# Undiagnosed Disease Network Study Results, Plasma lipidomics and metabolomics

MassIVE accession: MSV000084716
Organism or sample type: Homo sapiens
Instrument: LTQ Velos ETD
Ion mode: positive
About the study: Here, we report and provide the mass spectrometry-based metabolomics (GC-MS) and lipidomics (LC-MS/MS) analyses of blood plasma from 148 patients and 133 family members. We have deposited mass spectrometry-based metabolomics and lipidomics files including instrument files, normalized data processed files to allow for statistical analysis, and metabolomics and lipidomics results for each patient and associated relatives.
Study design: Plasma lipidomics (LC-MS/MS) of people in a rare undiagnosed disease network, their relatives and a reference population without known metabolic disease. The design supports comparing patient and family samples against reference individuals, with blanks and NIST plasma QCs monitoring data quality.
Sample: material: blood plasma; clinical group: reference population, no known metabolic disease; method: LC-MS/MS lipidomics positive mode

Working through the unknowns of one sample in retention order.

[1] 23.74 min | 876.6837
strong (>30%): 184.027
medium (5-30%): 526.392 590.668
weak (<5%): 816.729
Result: Tentative composition C52H95NO7P+. This scan alone may not settle the call.

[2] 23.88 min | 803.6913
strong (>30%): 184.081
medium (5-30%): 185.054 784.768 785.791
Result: Tentative composition C46H94N2O6P+. The selected precursor is its M+2 isotope peak.

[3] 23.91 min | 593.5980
strong (>30%): 310.311 [C20H40NO+] 327.337 [C20H43N2O+]
medium (5-30%): 309.327 [C20H41N2+]
Result: [M+H]+ of C38H76N2O2; probably CCCCCCCCCCCCCCCCCC(=O)NCCNC(=O)CCCCCCCCCCCCCCCCC or a near isomer. Class: Fatty Acyls. Confidence 0.75.
Structure candidates for C38H76N2O2 [M+H]+, most likely first: CCCCCCCCCCCCCCCCCC(=O)NCCNC(=O)CCCCCCCCCCCCCCCCC 0.75 | not listed 0.25

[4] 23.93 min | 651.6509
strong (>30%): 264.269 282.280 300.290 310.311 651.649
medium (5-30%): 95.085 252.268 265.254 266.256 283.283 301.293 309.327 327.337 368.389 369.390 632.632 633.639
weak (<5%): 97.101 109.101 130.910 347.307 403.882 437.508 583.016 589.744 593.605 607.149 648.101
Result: Reads as inorganic or metal-containing ion. This scan alone may not settle the call. Confidence 0.78.

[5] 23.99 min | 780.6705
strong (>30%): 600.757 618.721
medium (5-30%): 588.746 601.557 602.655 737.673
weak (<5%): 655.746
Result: Ion formula C47H90NO7+; adduct and structure open. This scan alone may not settle the call. Much of the strong signal is not assigned to this ion.

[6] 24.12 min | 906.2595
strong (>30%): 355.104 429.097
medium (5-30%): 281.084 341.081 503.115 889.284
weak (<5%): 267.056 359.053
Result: Reads as siloxane background ion. This scan alone may not settle the call. Confidence 0.93.

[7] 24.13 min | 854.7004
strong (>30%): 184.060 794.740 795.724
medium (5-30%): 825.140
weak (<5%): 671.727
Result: Tentative composition C50H97NO7P+. This scan alone may not settle the call.

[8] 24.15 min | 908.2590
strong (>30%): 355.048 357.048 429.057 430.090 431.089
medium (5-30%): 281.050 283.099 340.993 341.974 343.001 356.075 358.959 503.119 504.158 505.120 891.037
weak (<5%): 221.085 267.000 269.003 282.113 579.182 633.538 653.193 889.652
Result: Reads as siloxane background ion. This scan alone may not settle the call. Confidence 0.93.

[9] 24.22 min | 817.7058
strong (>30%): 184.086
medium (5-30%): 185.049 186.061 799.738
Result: Tentative composition C47H96N2O6P+. The selected precursor is its M+2 isotope peak. Confidence 0.64.

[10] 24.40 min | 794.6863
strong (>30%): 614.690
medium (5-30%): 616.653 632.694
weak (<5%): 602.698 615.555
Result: Ion formula C48H92NO7+; adduct and structure open. This scan alone may not settle the call.

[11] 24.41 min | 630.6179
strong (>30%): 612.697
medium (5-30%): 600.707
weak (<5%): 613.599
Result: Tentative composition C42H80NO2+. This scan alone may not settle the call. Much of the strong signal is not assigned to this ion.

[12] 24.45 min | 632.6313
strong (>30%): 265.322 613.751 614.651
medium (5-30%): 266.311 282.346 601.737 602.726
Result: Reads as inorganic or metal-containing ion. This scan alone may not settle the call. Confidence 0.78.

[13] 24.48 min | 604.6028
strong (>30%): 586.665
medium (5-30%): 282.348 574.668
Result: Tentative composition C40H78NO2+. This scan alone may not settle the call. Much of the strong signal is not assigned to this ion.

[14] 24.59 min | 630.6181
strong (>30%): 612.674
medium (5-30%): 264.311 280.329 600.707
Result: Ion formula C42H80NO2+; adduct and structure open. This scan alone may not settle the call. Much of the strong signal is not assigned to this ion.

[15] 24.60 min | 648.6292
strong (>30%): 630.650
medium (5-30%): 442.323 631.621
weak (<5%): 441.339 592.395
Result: Ion formula C42H82NO3+; adduct and structure open. This scan alone may not settle the call.

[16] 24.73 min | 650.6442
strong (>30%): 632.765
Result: Tentative composition C42H84NO3+. Much of the strong signal is not assigned to this ion.
